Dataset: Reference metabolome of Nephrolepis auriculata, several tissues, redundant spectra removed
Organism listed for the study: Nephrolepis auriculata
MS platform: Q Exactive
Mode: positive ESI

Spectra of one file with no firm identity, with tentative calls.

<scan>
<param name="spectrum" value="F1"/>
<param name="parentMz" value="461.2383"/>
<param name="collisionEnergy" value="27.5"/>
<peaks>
<Peak x="55.055" height="496" assignment="C4H7+"/>
<Peak x="67.055" height="450" assignment="C5H7+"/>
<Peak x="69.034" height="298" assignment="C4H5O+"/>
<Peak x="79.055" height="435" assignment="C6H7+"/>
<Peak x="81.071" height="449" assignment="C6H9+"/>
<Peak x="85.029" height="273" assignment="C4H5O2+"/>
<Peak x="91.055" height="403" assignment="C7H7+"/>
<Peak x="93.070" height="405" assignment="C7H9+"/>
<Peak x="95.086" height="464" assignment="C7H11+"/>
<Peak x="97.102" height="374" assignment="C7H13+"/>
<Peak x="105.070" height="295" assignment="C8H9+"/>
<Peak x="127.040" height="433" assignment="C6H7O3+"/>
<Peak x="165.091" height="471" assignment="C10H13O2+"/>
<Peak x="281.175" height="1000" assignment="C16H25O4+ loss of C6H12O6"/>
</peaks>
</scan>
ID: Tentative composition C22H37O10+. Estimated probability 0.83.

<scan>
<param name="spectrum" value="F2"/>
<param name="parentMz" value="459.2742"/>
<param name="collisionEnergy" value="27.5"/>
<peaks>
<Peak x="55.055" height="320" assignment="C4H7+"/>
<Peak x="67.055" height="427" assignment="C5H7+"/>
<Peak x="79.055" height="359" assignment="C6H7+"/>
<Peak x="81.071" height="348" assignment="C6H9+"/>
<Peak x="91.055" height="425" assignment="C7H7+"/>
<Peak x="93.071" height="244" assignment="C7H9+"/>
<Peak x="95.050" height="223" assignment="C6H7O+"/>
<Peak x="105.070" height="301" assignment="C8H9+"/>
<Peak x="107.086" height="232" assignment="C8H11+"/>
<Peak x="131.086" height="211" assignment="C10H11+"/>
<Peak x="133.101" height="216" assignment="C10H13+"/>
<Peak x="367.228" height="359" assignment="C24H31O3+ loss of C3H8O3"/>
<Peak x="385.238" height="475" assignment="C24H33O4+ loss of C3H6O2"/>
<Peak x="459.274" height="1000" assignment="precursor"/>
</peaks>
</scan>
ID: Likely formula C27H38O6 ([M+H]+, ion C27H39O6+). Estimated probability 0.80.

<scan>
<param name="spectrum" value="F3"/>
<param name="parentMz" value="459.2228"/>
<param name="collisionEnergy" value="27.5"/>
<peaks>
<Peak x="85.029" height="106" assignment="C4H5O2+"/>
<Peak x="95.086" height="150" assignment="C7H11+"/>
<Peak x="99.081" height="93" assignment="C6H11O+"/>
<Peak x="109.102" height="234" assignment="C8H13+"/>
<Peak x="111.081" height="95" assignment="C7H11O+"/>
<Peak x="119.086" height="163" assignment="C9H11+"/>
<Peak x="123.081" height="88" assignment="C8H11O+"/>
<Peak x="133.101" height="140" assignment="C10H13+"/>
<Peak x="135.117" height="121" assignment="C10H15+"/>
<Peak x="137.096" height="224" assignment="C9H13O+"/>
<Peak x="165.091" height="87" assignment="C10H13O2+"/>
<Peak x="175.148" height="274" assignment="C13H19+"/>
<Peak x="193.159" height="211" assignment="C13H21O+"/>
<Peak x="211.170" height="1000" assignment="C13H23O2+"/>
</peaks>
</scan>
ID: Tentatively CC1=CC(=O)CC(C)(C)C1CCC(C)OC1OC(COC(=O)CC(=O)O)C(O)C(O)C1O or a related isomer (C22H34O10, [M+H]+). Class: Fatty Acyls. Estimated probability 0.66.
Structure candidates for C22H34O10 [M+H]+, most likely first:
  CC1=CC(=O)CC(C)(C)C1CCC(C)OC1OC(COC(=O)CC(=O)O)C(O)C(O)C1O: 0.66
  something else: 0.34

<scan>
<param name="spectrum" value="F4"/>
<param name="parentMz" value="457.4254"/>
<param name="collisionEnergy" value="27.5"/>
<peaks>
<Peak x="55.055" height="538" assignment="C4H7+"/>
<Peak x="57.071" height="352" assignment="C4H9+"/>
<Peak x="69.071" height="1000" assignment="C5H9+"/>
<Peak x="81.071" height="466" assignment="C6H9+"/>
<Peak x="83.086" height="622" assignment="C6H11+"/>
<Peak x="93.070" height="335" assignment="C7H9+"/>
<Peak x="95.086" height="493" assignment="C7H11+"/>
<Peak x="97.102" height="463" assignment="C7H13+"/>
<Peak x="107.086" height="338" assignment="C8H11+"/>
<Peak x="109.102" height="346" assignment="C8H13+"/>
<Peak x="121.101" height="395" assignment="C9H13+"/>
<Peak x="135.117" height="376" assignment="C10H15+"/>
<Peak x="191.180" height="537" assignment="C14H23+"/>
<Peak x="209.190" height="653" assignment="C14H25O+"/>
</peaks>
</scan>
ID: Likely formula C28H56O4 ([M+H]+, ion C28H57O4+). Estimated probability 0.90.
Structure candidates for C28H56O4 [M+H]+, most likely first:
  O=C(CCCCCCCCCCCCCO)OCCCCCCCCCCCCCCO (in silico): 0.06
  something else: 0.94

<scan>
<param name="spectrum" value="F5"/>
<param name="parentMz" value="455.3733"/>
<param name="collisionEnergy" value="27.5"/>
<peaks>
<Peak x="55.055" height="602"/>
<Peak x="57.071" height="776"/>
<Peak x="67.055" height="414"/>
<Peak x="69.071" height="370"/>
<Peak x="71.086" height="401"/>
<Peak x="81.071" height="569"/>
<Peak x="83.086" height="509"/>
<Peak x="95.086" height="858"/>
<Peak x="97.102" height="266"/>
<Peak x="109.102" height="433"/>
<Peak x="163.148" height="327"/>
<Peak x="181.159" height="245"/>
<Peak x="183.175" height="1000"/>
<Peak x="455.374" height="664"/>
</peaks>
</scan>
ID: Low-mass fragments fit 163.148 C12H19+, 109.102 C8H13+, 97.102 C7H13+, 95.086 C7H11+.

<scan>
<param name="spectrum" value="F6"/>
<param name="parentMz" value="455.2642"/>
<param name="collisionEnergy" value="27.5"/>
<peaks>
<Peak x="67.055" height="287" assignment="C5H7+"/>
<Peak x="69.034" height="287" assignment="C4H5O+"/>
<Peak x="81.071" height="327" assignment="C6H9+"/>
<Peak x="85.029" height="381" assignment="C4H5O2+"/>
<Peak x="85.065" height="268" assignment="C5H9O+"/>
<Peak x="93.070" height="426" assignment="C7H9+"/>
<Peak x="95.086" height="289" assignment="C7H11+"/>
<Peak x="105.070" height="469" assignment="C8H9+"/>
<Peak x="119.086" height="326" assignment="C9H11+"/>
<Peak x="121.102" height="297" assignment="C9H13+"/>
<Peak x="133.101" height="336" assignment="C10H13+"/>
<Peak x="275.201" height="1000" assignment="C18H27O2+ loss of C6H12O6"/>
<Peak x="293.172" height="754"/>
<Peak x="413.186" height="722"/>
</peaks>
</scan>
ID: Tentative composition C24H39O8+. Estimated probability 0.78.

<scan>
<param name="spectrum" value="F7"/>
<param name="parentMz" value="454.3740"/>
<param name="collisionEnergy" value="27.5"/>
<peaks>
<Peak x="57.071" height="405" assignment="C4H9+"/>
<Peak x="71.086" height="230" assignment="C5H11+"/>
<Peak x="73.066" height="65" assignment="C4H9O+"/>
<Peak x="83.086" height="39"/>
<Peak x="85.102" height="185" assignment="C6H13+"/>
<Peak x="89.060" height="1000" assignment="C4H9O2+"/>
<Peak x="97.102" height="48" assignment="C7H13+"/>
<Peak x="130.086" height="43"/>
<Peak x="133.086" height="432" assignment="C6H13O3+"/>
<Peak x="177.112" height="154" assignment="C8H17O4+"/>
<Peak x="243.232" height="79" assignment="C15H31O2+"/>
<Peak x="283.175" height="141" assignment="C12H27O7+ loss of C11H25N"/>
<Peak x="287.259" height="50"/>
<Peak x="437.347" height="140"/>
</peaks>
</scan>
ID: Tentatively CCCCCCCCCCCOCCOCCOCCOCCOCCOCCO or a related isomer (C23H48O7, [M+NH4]+). Class: Organooxygen compounds. Estimated probability 0.67.
Structure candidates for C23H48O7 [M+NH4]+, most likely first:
  CCCCCCCCCCCOCCOCCOCCOCCOCCOCCO: 0.67
  something else: 0.33

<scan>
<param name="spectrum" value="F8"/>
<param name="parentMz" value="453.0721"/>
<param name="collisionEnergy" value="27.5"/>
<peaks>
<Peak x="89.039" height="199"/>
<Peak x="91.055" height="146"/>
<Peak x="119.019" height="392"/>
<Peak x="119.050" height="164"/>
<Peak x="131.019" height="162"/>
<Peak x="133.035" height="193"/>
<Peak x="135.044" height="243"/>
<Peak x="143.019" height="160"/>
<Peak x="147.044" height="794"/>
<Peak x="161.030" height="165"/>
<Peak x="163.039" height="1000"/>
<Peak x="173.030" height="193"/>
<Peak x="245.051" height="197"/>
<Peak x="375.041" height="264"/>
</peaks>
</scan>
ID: Low-mass fragments fit 91.055 C7H7+, 89.039 C7H5+.

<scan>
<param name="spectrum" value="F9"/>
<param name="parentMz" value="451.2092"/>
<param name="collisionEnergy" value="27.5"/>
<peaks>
<Peak x="75.045" height="52" assignment="C3H7O2+"/>
<Peak x="85.029" height="30"/>
<Peak x="120.081" height="126" assignment="C8H10N+"/>
<Peak x="124.076" height="71" assignment="C7H10NO+"/>
<Peak x="134.060" height="54" assignment="C8H8NO+"/>
<Peak x="148.076" height="125" assignment="C9H10NO+"/>
<Peak x="164.071" height="640" assignment="C9H10NO2+"/>
<Peak x="243.149" height="67" assignment="C15H19N2O+"/>
<Peak x="245.165" height="31"/>
<Peak x="271.144" height="223" assignment="C16H19N2O2+ loss of C6H12O6"/>
<Peak x="289.155" height="1000" assignment="C16H21N2O3+ loss of C6H10O5"/>
<Peak x="303.050" height="59"/>
<Peak x="304.054" height="74"/>
<Peak x="305.055" height="174"/>
</peaks>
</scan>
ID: Tentative composition C22H31N2O8+. Estimated probability 0.81.

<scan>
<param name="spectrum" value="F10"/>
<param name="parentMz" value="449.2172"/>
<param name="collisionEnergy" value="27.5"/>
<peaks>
<Peak x="55.055" height="196" assignment="C4H7+"/>
<Peak x="67.055" height="391" assignment="C5H7+"/>
<Peak x="79.055" height="273" assignment="C6H7+"/>
<Peak x="81.071" height="409" assignment="C6H9+"/>
<Peak x="91.055" height="249" assignment="C7H7+"/>
<Peak x="93.070" height="233" assignment="C7H9+"/>
<Peak x="95.086" height="435" assignment="C7H11+"/>
<Peak x="105.070" height="202" assignment="C8H9+"/>
<Peak x="111.008" height="206" assignment="C5H3O3+"/>
<Peak x="119.086" height="198" assignment="C9H11+"/>
<Peak x="127.039" height="1000" assignment="C6H7O3+"/>
<Peak x="139.039" height="313" assignment="C7H7O3+"/>
<Peak x="305.175" height="611"/>
<Peak x="323.185" height="585"/>
</peaks>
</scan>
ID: Likely formula C24H32O8 ([M+H]+, ion C24H33O8+). Estimated probability 0.81.

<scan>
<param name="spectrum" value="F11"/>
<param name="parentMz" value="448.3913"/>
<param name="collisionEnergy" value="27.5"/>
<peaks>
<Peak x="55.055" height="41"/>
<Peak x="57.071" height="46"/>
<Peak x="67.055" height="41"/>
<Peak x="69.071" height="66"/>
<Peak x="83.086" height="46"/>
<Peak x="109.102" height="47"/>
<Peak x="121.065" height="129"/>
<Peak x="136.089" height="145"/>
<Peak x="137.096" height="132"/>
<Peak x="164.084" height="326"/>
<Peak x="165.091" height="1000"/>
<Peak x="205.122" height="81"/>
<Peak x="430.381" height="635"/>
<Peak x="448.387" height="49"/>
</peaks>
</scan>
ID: Ranked ion formulas (unconfirmed): C25H55NO3P+, score 0.16; C27H50N3O2+, score 0.12. Losses from the precursor: H2O to 430.381. Low-mass fragments fit 137.096 C9H13O+, 121.065 C8H9O+.

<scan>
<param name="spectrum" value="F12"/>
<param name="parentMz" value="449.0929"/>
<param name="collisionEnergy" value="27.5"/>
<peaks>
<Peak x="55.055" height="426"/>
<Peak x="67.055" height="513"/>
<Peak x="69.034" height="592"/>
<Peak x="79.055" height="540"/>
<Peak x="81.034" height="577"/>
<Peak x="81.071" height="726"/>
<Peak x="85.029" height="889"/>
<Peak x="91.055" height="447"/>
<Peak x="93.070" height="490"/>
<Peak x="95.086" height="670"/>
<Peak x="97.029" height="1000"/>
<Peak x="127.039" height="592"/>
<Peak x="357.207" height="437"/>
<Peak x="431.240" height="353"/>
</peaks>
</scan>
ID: Low-mass fragments fit 127.039 C6H7O3+, 97.029 C5H5O2+, 95.086 C7H11+, 93.070 C7H9+, 91.055 C7H7+, 85.029 C4H5O2+, 81.034 C5H5O+. Commonly read as 91.055 (benzyl or tropylium), though other structures fit.

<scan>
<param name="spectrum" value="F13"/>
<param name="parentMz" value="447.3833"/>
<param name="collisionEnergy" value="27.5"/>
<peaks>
<Peak x="55.055" height="475" assignment="C4H7+"/>
<Peak x="57.071" height="748" assignment="C4H9+"/>
<Peak x="69.071" height="1000" assignment="C5H9+"/>
<Peak x="71.086" height="474" assignment="C5H11+"/>
<Peak x="83.086" height="608" assignment="C6H11+"/>
<Peak x="85.102" height="359" assignment="C6H13+"/>
<Peak x="97.102" height="577" assignment="C7H13+"/>
<Peak x="111.117" height="390" assignment="C8H15+"/>
<Peak x="139.076" height="271" assignment="C8H11O2+"/>
<Peak x="149.024" height="757"/>
<Peak x="165.091" height="664" assignment="C10H13O2+"/>
<Peak x="167.070" height="290" assignment="C9H11O3+"/>
<Peak x="181.086" height="319" assignment="C10H13O3+"/>
<Peak x="447.387" height="595" assignment="precursor"/>
</peaks>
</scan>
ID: Tentative composition C29H51O3+. This spectrum alone may not be enough to confirm it. Estimated probability 0.66.
Structure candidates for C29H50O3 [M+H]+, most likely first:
  Tocopherylquinone, CC1=C(C)C(=O)C(CCC(C)(O)CCCC(C)CCCC(C)CCCC(C)C)=C(C)C1=O: 0.24
  Cc1c(O)c(C)c2c(c1CO)OC(C)(CCCC(C)CCCC(C)CCCC(C)C)CC2: 0.12
  Cc1c(C)c2c(c(C)c1O)CCC(C)(CCCC(C)CCCC(C)CCCC(C)(C)O)O2: 0.05
  CC1=C(C)C(C)(O)C(=O)C2=C1OC(C)(CCCC(C)CCCC(C)CCCC(C)C)CC2: 0.04
  CCCCCCCCCCCCCCCCC(C)(O)CCC1=C(C)C(=O)C(C)=C(C)C1=O: 0.03
  something else: 0.52

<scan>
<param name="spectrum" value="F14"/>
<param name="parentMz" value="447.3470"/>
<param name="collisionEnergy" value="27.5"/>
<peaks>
<Peak x="55.055" height="171" assignment="C4H7+"/>
<Peak x="67.055" height="115" assignment="C5H7+"/>
<Peak x="69.071" height="333" assignment="C5H9+"/>
<Peak x="81.071" height="281" assignment="C6H9+"/>
<Peak x="83.013" height="112" assignment="C4H3O2+"/>
<Peak x="83.086" height="126" assignment="C6H11+"/>
<Peak x="95.086" height="263" assignment="C7H11+"/>
<Peak x="97.102" height="97" assignment="C7H13+"/>
<Peak x="109.102" height="197" assignment="C8H13+"/>
<Peak x="123.117" height="104" assignment="C9H15+"/>
<Peak x="139.075" height="115" assignment="C8H11O2+"/>
<Peak x="181.086" height="111" assignment="C10H13O3+"/>
<Peak x="429.335" height="218"/>
<Peak x="447.347" height="1000" assignment="precursor"/>
</peaks>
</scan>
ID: Tentative composition C28H47O4+. This spectrum alone may not be enough to confirm it. Estimated probability 0.54.
Structure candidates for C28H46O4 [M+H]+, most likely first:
  13'-Carboxy-gamma-tocopherol, Cc1c(O)cc2c(c1C)OC(C)(CCCC(C)CCCC(C)CCCC(C)C(=O)O)CC2: 0.25
  CC1=C(C)C(=O)C(CCC(C)CCCC(C)CCCC(C)CCCC(C)C(=O)O)=CC1=O: 0.03
  something else: 0.72

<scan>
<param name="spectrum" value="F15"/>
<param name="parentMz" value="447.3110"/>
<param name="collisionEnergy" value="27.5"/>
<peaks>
<Peak x="67.055" height="47" assignment="C5H7+"/>
<Peak x="69.071" height="21"/>
<Peak x="79.055" height="25"/>
<Peak x="81.071" height="75" assignment="C6H9+"/>
<Peak x="93.071" height="31"/>
<Peak x="95.086" height="76" assignment="C7H11+"/>
<Peak x="107.086" height="22"/>
<Peak x="109.102" height="68" assignment="C8H13+"/>
<Peak x="119.086" height="37"/>
<Peak x="137.096" height="117" assignment="C9H13O+"/>
<Peak x="149.096" height="24"/>
<Peak x="165.091" height="1000" assignment="C10H13O2+"/>
<Peak x="177.091" height="23"/>
<Peak x="205.123" height="40" assignment="C13H17O2+"/>
</peaks>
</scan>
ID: Tentative composition C27H43O5+. This spectrum alone may not be enough to confirm it. Estimated probability 0.68.

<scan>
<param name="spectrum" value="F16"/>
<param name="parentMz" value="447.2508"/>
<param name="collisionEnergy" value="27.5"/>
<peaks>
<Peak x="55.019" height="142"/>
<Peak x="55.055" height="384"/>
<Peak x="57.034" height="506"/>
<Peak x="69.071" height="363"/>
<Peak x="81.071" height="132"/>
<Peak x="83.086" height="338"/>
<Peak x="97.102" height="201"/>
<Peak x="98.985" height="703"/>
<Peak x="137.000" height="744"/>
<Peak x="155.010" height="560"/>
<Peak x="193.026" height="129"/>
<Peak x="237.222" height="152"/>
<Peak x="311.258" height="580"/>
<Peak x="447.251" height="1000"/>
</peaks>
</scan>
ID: Ranked ion formulas (unconfirmed): C22H40O7P+, score 0.32. Low-mass fragments fit 97.102 C7H13+, 83.086 C6H11+.

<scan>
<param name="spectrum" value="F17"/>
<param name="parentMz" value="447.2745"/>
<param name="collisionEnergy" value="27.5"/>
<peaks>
<Peak x="55.055" height="21"/>
<Peak x="69.071" height="22"/>
<Peak x="91.055" height="74" assignment="C7H7+"/>
<Peak x="119.050" height="198" assignment="C8H7O+"/>
<Peak x="147.044" height="1000" assignment="C9H7O2+"/>
<Peak x="165.055" height="26"/>
<Peak x="447.274" height="30" assignment="precursor"/>
</peaks>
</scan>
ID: Likely formula C26H38O6 ([M+H]+, ion C26H39O6+). Estimated probability 0.73.

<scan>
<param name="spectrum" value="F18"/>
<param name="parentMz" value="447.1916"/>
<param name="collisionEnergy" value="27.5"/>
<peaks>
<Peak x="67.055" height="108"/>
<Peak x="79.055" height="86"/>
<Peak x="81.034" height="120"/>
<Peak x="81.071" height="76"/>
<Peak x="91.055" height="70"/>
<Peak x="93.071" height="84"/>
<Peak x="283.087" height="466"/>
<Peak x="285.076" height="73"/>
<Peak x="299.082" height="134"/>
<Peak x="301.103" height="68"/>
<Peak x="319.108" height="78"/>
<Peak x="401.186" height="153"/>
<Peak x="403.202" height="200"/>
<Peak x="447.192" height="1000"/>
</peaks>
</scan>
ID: Losses from the precursor: CO2 to 403.202. Low-mass fragments fit 93.071 C7H9+, 91.055 C7H7+. Commonly read as 91.055 (benzyl or tropylium), though other structures fit.

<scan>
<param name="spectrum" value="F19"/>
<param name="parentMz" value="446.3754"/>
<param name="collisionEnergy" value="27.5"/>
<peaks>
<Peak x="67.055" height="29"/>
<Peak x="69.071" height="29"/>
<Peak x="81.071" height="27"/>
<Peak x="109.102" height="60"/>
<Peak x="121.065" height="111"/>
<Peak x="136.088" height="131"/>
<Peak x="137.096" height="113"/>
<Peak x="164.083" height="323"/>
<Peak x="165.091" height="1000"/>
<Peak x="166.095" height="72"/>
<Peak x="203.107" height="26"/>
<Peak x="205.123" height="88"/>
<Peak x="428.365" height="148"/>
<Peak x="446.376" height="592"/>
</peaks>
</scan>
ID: Ranked ion formulas (unconfirmed): C27H48N3O2+, score 0.53. The first would be C27H47N3O2 as [M+H]+. If C27H48N3O2+: peaks explained: 428.365 C27H46N3O+, 205.123 C13H17O2+, 165.091 C10H13O2+, 137.096 C9H13O+, 121.065 C8H9O+, 109.102 C8H13+. Losses from the precursor: H2O to 428.365.

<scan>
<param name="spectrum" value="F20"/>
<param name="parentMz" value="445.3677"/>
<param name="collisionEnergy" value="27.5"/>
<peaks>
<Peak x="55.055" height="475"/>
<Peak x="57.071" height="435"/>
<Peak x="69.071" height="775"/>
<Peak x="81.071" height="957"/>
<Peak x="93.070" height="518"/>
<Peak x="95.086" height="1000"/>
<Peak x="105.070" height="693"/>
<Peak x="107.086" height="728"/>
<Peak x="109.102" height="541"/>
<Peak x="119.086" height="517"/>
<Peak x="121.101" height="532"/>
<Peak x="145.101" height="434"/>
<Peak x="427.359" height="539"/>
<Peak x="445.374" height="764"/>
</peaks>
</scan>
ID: Losses from the precursor: H2O to 427.359. Low-mass fragments fit 145.101 C11H13+, 121.101 C9H13+, 119.086 C9H11+, 109.102 C8H13+, 107.086 C8H11+, 105.070 C8H9+, 95.086 C7H11+, 93.070 C7H9+, 81.071 C6H9+.

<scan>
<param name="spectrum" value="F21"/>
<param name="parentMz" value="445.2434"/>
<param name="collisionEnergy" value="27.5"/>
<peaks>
<Peak x="67.055" height="280" assignment="C5H7+"/>
<Peak x="69.034" height="452" assignment="C4H5O+"/>
<Peak x="81.034" height="460" assignment="C5H5O+"/>
<Peak x="81.071" height="599" assignment="C6H9+"/>
<Peak x="85.029" height="526" assignment="C4H5O2+"/>
<Peak x="87.008" height="208" assignment="C3H3O3+"/>
<Peak x="95.086" height="594" assignment="C7H11+"/>
<Peak x="109.029" height="392" assignment="C6H5O2+"/>
<Peak x="109.102" height="735" assignment="C8H13+"/>
<Peak x="123.117" height="742" assignment="C9H15+"/>
<Peak x="127.039" height="1000" assignment="C6H7O3+"/>
<Peak x="137.133" height="243" assignment="C10H17+"/>
<Peak x="179.180" height="402" assignment="C13H23+"/>
<Peak x="231.050" height="249" assignment="C9H11O7+"/>
</peaks>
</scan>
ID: Likely formula C22H36O9 ([M+H]+, ion C22H37O9+). Estimated probability 0.75.

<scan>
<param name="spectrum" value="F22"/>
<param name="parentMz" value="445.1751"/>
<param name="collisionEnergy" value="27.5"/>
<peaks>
<Peak x="84.045" height="67" assignment="C4H6NO+"/>
<Peak x="122.060" height="70" assignment="C7H8NO+"/>
<Peak x="130.050" height="35"/>
<Peak x="137.084" height="360" assignment="C8H11NO+•"/>
<Peak x="138.091" height="85" assignment="C8H12NO+"/>
<Peak x="152.053" height="56" assignment="C8H10NS+"/>
<Peak x="170.064" height="1000" assignment="C8H12NOS+"/>
<Peak x="177.033" height="50"/>
<Peak x="196.079" height="94" assignment="C10H14NOS+"/>
<Peak x="224.074" height="123" assignment="C11H14NO2S+"/>
<Peak x="231.044" height="55" assignment="C8H11N2O4S+"/>
<Peak x="241.101" height="55" assignment="C11H17N2O2S+"/>
<Peak x="279.116" height="22"/>
<Peak x="316.133" height="58" assignment="C13H22N3O4S+ loss of C5H7NO3"/>
</peaks>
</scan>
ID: Likely formula C18H28N4O7S ([M+H]+, ion C18H29N4O7S+). Estimated probability 0.77.
Structure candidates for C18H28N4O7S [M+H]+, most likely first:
  NC(CCC(=O)NC(CSC1CCN2CC=C(CO)C12)C(=O)NCC(=O)O)C(=O)O: 0.20
  something else: 0.80

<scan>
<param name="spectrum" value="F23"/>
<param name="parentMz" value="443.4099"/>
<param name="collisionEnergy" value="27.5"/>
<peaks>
<Peak x="55.055" height="649" assignment="C4H7+"/>
<Peak x="57.071" height="320" assignment="C4H9+"/>
<Peak x="69.071" height="1000" assignment="C5H9+"/>
<Peak x="81.071" height="442" assignment="C6H9+"/>
<Peak x="83.086" height="679" assignment="C6H11+"/>
<Peak x="93.071" height="318" assignment="C7H9+"/>
<Peak x="95.086" height="518" assignment="C7H11+"/>
<Peak x="97.102" height="630" assignment="C7H13+"/>
<Peak x="107.086" height="323" assignment="C8H11+"/>
<Peak x="121.102" height="427" assignment="C9H13+"/>
<Peak x="135.117" height="288" assignment="C10H15+"/>
<Peak x="177.164" height="880" assignment="C13H21+"/>
<Peak x="195.175" height="756" assignment="C13H23O+"/>
<Peak x="213.185" height="393" assignment="C13H25O2+"/>
</peaks>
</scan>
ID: Likely formula C27H54O4 ([M+H]+, ion C27H55O4+). Class: Fatty Acyls. Estimated probability 0.89.
Structure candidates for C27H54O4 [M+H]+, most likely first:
  2,27-dihydroxyheptacosanoic acid, O=C(O)C(O)CCCCCCCCCCCCCCCCCCCCCCCCCO: 0.08
  17,20-dihydroxyheptacosanoic acid, CCCCCCCC(O)CCC(O)CCCCCCCCCCCCCCCC(=O)O: 0.03
  14,17-dihydroxyheptacosanoic acid, CCCCCCCCCCC(O)CCC(O)CCCCCCCCCCCCC(=O)O: 0.03
  something else: 0.86

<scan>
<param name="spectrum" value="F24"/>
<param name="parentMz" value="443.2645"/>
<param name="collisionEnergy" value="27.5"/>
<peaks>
<Peak x="67.055" height="254" assignment="C5H7+"/>
<Peak x="68.998" height="129" assignment="C3HO2+"/>
<Peak x="69.071" height="203" assignment="C5H9+"/>
<Peak x="79.055" height="151" assignment="C6H7+"/>
<Peak x="81.071" height="317" assignment="C6H9+"/>
<Peak x="93.070" height="183" assignment="C7H9+"/>
<Peak x="95.086" height="290" assignment="C7H11+"/>
<Peak x="107.086" height="143" assignment="C8H11+"/>
<Peak x="111.008" height="297" assignment="C5H3O3+"/>
<Peak x="121.102" height="143" assignment="C9H13+"/>
<Peak x="139.039" height="239" assignment="C7H7O3+"/>
<Peak x="305.211" height="159" assignment="C19H29O3+ loss of C4H10O5"/>
<Peak x="333.206" height="1000" assignment="C20H29O4+ loss of C3H10O4"/>
<Peak x="425.254" height="204" assignment="C23H37O7+ loss of H2O"/>
</peaks>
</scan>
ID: Tentative composition C23H39O8+. Estimated probability 0.83.

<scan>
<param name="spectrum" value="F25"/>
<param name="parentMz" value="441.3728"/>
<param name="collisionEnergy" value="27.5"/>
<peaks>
<Peak x="67.055" height="70" assignment="C5H7+"/>
<Peak x="81.071" height="166" assignment="C6H9+"/>
<Peak x="93.070" height="88" assignment="C7H9+"/>
<Peak x="95.086" height="282" assignment="C7H11+"/>
<Peak x="107.086" height="107" assignment="C8H11+"/>
<Peak x="109.102" height="165" assignment="C8H13+"/>
<Peak x="119.086" height="71" assignment="C9H11+"/>
<Peak x="121.101" height="115" assignment="C9H13+"/>
<Peak x="123.117" height="189" assignment="C9H15+"/>
<Peak x="135.117" height="82" assignment="C10H15+"/>
<Peak x="137.133" height="71" assignment="C10H17+"/>
<Peak x="149.133" height="69" assignment="C11H17+"/>
<Peak x="423.362" height="309"/>
<Peak x="441.373" height="1000" assignment="precursor"/>
</peaks>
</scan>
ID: Likely formula C30H48O2 ([M+H]+, ion C30H49O2+). Class: Prenol lipids. Estimated probability 0.80.
Structure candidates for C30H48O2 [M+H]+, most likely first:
  allobetulone, CC1(C)CCC23CCC4(C)C(CCC5C6(C)CCC(=O)C(C)(C)C6CCC54C)C2C1OC3: 0.08
  Canophyllal, CC1C(=O)CCC2C1(C)CCC1C2(C)CCC2(C)C3CC(C)(C)CCC3(C=O)CCC12C: 0.06
  something else: 0.86

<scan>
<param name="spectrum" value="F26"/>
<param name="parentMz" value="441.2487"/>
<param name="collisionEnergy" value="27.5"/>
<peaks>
<Peak x="55.055" height="179" assignment="C4H7+"/>
<Peak x="67.055" height="174" assignment="C5H7+"/>
<Peak x="69.071" height="111" assignment="C5H9+"/>
<Peak x="79.055" height="147" assignment="C6H7+"/>
<Peak x="81.071" height="182" assignment="C6H9+"/>
<Peak x="93.070" height="117" assignment="C7H9+"/>
<Peak x="95.086" height="223" assignment="C7H11+"/>
<Peak x="97.102" height="114" assignment="C7H13+"/>
<Peak x="109.102" height="130" assignment="C8H13+"/>
<Peak x="127.039" height="1000" assignment="C6H7O3+"/>
<Peak x="215.143" height="112" assignment="C15H19O+"/>
<Peak x="307.191" height="111" assignment="C18H27O4+ loss of C5H10O4"/>
<Peak x="349.201" height="826" assignment="C20H29O5+ loss of C3H8O3"/>
<Peak x="367.227" height="96"/>
</peaks>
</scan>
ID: Tentative composition C23H37O8+. Estimated probability 0.83.

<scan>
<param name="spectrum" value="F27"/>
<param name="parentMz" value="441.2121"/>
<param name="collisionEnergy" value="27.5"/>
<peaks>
<Peak x="69.034" height="23"/>
<Peak x="81.071" height="26"/>
<Peak x="85.029" height="35"/>
<Peak x="99.045" height="32"/>
<Peak x="107.086" height="22"/>
<Peak x="119.086" height="26"/>
<Peak x="127.039" height="23"/>
<Peak x="133.101" height="42" assignment="C10H13+"/>
<Peak x="175.149" height="21"/>
<Peak x="193.050" height="1000" assignment="C10H9O4+"/>
<Peak x="261.149" height="20"/>
</peaks>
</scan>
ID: Tentative composition C22H33O9+. Estimated probability 0.68.

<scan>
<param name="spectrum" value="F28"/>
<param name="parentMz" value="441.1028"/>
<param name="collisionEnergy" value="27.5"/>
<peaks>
<Peak x="193.050" height="1000" assignment="C10H9O4+"/>
</peaks>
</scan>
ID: Tentative composition C19H21O12+. Estimated probability 0.54.

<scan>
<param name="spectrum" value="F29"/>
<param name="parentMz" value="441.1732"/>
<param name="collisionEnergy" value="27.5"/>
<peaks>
<Peak x="67.055" height="108" assignment="C5H7+"/>
<Peak x="69.034" height="100" assignment="C4H5O+"/>
<Peak x="81.071" height="98" assignment="C6H9+"/>
<Peak x="95.086" height="108" assignment="C7H11+"/>
<Peak x="107.086" height="100" assignment="C8H11+"/>
<Peak x="109.102" height="309" assignment="C8H13+"/>
<Peak x="119.086" height="130" assignment="C9H11+"/>
<Peak x="127.039" height="92" assignment="C6H7O3+"/>
<Peak x="135.117" height="166" assignment="C10H15+"/>
<Peak x="193.159" height="112" assignment="C13H21O+"/>
<Peak x="287.037" height="114"/>
<Peak x="289.053" height="1000" assignment="C9H14NaO9+ loss of C10H16O"/>
<Peak x="397.183" height="143"/>
<Peak x="441.172" height="702" assignment="precursor"/>
</peaks>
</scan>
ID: Tentative composition C19H30NaO10+. This spectrum alone may not be enough to confirm it. Estimated probability 0.64.
